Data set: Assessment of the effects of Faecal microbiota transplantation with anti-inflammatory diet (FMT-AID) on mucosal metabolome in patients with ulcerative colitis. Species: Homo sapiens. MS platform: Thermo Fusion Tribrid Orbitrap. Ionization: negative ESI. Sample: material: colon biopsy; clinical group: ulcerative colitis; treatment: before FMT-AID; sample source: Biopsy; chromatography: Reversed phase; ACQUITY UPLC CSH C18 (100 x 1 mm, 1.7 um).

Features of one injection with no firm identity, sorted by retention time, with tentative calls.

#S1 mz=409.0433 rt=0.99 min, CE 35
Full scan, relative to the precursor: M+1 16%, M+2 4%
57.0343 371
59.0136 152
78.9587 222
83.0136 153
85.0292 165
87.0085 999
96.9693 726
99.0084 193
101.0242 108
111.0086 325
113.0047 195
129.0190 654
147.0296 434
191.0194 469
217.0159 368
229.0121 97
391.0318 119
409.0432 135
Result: Precursor loses H2O to 391.0318. No confident formula. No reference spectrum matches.

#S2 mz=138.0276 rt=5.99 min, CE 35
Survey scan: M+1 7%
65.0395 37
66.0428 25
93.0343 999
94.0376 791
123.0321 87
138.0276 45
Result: C7H5O3-; most likely C7H6O3 as [M-H]-. No structure assigned. What was isolated is the M+1 isotope of that ion.

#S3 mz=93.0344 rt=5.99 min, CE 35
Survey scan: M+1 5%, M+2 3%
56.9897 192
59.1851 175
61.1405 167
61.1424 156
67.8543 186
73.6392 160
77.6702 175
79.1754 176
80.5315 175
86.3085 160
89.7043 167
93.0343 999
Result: Ion formula probably C6H5O-. Possibly formed in the source. Some main peaks are unassigned, so the spectrum may be mixed.
